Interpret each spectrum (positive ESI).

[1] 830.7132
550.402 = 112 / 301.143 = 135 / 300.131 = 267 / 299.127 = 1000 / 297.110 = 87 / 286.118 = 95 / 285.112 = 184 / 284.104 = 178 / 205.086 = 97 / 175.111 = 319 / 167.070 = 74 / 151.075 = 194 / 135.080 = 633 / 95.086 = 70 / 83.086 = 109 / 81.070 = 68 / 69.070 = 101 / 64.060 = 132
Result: Fragments with one fitting formula: 135.080 C9H11O+, 95.086 C7H11+, 83.086 C6H11+, 81.070 C6H9+, 69.070 C5H9+. No confident formula. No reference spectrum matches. Elutes at 9.2 min.

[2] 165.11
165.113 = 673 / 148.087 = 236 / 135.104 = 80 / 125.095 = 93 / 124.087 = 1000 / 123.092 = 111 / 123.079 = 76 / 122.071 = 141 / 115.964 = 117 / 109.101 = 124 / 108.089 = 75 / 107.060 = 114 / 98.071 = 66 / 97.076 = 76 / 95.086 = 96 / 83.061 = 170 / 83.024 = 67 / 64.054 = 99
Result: Fragments with one fitting formula: 98.071 C4H8N3+, 97.076 C5H9N2+, 83.061 C4H7N2+. No confident formula. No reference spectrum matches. Elutes at 9.2 min.

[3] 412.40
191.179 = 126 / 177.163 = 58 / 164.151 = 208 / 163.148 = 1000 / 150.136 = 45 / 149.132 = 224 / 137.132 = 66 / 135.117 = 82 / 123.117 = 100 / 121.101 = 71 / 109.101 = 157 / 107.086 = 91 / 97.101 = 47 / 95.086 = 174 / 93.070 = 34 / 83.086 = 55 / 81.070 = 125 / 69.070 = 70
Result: Fragments with one fitting formula: 163.148 C12H19+, 149.132 C11H17+, 137.132 C10H17+, 123.117 C9H15+, 109.101 C8H13+, 107.086 C8H11+, 95.086 C7H11+, 83.086 C6H11+, 81.070 C6H9+, 69.070 C5H9+. No confident formula. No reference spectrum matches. Elutes at 9.2 min.

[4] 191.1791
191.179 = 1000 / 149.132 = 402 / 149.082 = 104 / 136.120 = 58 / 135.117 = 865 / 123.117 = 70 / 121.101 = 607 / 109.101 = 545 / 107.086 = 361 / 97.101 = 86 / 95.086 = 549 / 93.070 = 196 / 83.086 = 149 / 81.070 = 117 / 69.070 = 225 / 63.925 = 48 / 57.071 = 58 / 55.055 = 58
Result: Fragments with one fitting formula: 149.132 C11H17+, 123.117 C9H15+, 109.101 C8H13+, 107.086 C8H11+, 97.101 C7H13+, 95.086 C7H11+, 93.070 C7H9+, 83.086 C6H11+, 81.070 C6H9+, 69.070 C5H9+. No confident formula. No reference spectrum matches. Elutes at 9.2 min.

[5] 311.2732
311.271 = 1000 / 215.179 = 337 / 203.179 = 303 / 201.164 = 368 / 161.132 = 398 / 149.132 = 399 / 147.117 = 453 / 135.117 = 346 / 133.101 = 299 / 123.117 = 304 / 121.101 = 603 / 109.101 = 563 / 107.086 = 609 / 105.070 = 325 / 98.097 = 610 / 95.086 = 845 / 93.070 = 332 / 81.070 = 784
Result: Fragments with one fitting formula: 161.132 C12H17+, 149.132 C11H17+, 147.117 C11H15+, 123.117 C9H15+, 109.101 C8H13+, 107.086 C8H11+, 105.070 C8H9+, 98.097 C6H12N+, 95.086 C7H11+, 93.070 C7H9+, 81.070 C6H9+. No confident formula. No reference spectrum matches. Elutes at 9.3 min.

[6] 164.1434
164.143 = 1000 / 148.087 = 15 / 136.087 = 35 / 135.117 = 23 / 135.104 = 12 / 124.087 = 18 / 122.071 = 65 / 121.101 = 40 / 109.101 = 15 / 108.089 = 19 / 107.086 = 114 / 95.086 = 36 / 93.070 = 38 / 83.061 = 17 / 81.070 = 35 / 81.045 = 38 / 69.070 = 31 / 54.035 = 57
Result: Fragments with one fitting formula: 109.101 C8H13+, 107.086 C8H11+, 95.086 C7H11+, 93.070 C7H9+, 81.070 C6H9+, 69.070 C5H9+. No confident formula. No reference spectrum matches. Elutes at 9.3 min.

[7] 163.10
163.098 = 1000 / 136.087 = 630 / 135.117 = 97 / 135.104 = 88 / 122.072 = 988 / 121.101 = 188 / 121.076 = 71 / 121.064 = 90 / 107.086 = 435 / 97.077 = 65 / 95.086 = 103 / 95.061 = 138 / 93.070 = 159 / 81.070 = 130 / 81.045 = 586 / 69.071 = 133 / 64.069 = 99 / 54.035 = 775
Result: Fragments with one fitting formula: 122.072 C6H8N3+, 121.076 C7H9N2+, 107.086 C8H11+, 95.086 C7H11+, 95.061 C5H7N2+, 93.070 C7H9+, 81.045 C4H5N2+. No confident formula. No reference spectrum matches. Elutes at 9.3 min.

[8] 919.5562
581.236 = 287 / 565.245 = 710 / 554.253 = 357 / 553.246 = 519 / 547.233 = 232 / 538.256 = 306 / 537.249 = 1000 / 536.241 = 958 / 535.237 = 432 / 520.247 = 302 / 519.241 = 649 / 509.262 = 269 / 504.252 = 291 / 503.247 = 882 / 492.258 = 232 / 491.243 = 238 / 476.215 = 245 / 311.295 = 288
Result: No confident formula. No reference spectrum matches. Elutes at 9.3 min.

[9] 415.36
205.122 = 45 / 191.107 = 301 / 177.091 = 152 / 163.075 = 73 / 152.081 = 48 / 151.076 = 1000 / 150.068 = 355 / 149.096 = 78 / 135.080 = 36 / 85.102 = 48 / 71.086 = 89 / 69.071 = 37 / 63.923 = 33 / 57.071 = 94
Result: Fragments with one fitting formula: 151.076 C9H11O2+, 149.096 C10H13O+. No confident formula. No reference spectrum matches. Elutes at 9.3 min.

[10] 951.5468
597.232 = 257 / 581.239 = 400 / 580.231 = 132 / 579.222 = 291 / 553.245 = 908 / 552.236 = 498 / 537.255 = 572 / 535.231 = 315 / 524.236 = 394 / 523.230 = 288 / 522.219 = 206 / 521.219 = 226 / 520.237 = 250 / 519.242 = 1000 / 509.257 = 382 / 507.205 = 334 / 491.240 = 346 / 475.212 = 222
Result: No confident formula. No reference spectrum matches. Elutes at 9.3 min.

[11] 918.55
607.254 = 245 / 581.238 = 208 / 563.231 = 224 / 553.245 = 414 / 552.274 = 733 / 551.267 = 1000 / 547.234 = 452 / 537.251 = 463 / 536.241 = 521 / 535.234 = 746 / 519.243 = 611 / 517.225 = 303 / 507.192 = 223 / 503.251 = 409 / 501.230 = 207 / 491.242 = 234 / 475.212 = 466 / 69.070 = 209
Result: Fragments with one fitting formula: 69.070 C5H9+. No confident formula. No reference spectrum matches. Elutes at 9.3 min.

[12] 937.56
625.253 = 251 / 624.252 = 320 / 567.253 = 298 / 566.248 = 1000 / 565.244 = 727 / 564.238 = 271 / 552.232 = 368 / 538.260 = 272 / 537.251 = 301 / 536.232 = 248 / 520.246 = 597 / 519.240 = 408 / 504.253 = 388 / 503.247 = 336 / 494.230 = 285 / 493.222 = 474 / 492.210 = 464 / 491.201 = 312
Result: Tentative composition C55H75N4O9+. What was isolated is the M+2 isotope of that ion. Elutes at 9.4 min.

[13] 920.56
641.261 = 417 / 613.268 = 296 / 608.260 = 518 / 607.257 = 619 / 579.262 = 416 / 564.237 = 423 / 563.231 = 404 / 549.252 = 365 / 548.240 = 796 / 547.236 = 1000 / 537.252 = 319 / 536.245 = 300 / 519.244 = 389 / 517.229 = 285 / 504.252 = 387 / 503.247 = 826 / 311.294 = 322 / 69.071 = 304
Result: Tentative composition C55H75N4O8+. What was isolated is the M+1 isotope of that ion. Elutes at 9.4 min.

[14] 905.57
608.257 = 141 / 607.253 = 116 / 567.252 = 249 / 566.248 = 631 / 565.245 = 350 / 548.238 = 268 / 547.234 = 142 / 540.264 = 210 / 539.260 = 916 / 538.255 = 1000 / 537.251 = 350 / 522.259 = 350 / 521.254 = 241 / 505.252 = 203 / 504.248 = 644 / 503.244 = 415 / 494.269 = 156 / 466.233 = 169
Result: Ion C55H75N4O7+, likely [M+H]+ of C55H74N4O7; structure open. What was isolated is the M+2 isotope of that ion. Elutes at 9.4 min.

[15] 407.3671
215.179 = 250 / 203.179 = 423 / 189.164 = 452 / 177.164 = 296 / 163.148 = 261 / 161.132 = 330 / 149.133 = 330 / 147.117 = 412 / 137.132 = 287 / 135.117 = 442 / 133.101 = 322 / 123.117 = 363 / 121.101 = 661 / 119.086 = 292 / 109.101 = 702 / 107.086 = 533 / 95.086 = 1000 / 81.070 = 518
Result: Fragments with one fitting formula: 163.148 C12H19+, 161.132 C12H17+, 149.133 C11H17+, 147.117 C11H15+, 137.132 C10H17+, 123.117 C9H15+, 119.086 C9H11+, 109.101 C8H13+, 107.086 C8H11+, 95.086 C7H11+, 81.070 C6H9+. No confident formula. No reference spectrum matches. Elutes at 9.4 min.

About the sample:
Species: Euphorbiaceae
Acquired on: Q-Exactive Plus
Preparation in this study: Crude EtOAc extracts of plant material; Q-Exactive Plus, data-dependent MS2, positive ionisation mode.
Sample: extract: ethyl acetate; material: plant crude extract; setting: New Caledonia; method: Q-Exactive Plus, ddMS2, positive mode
Dataset: New Caledonian Euphorbiaceae part1
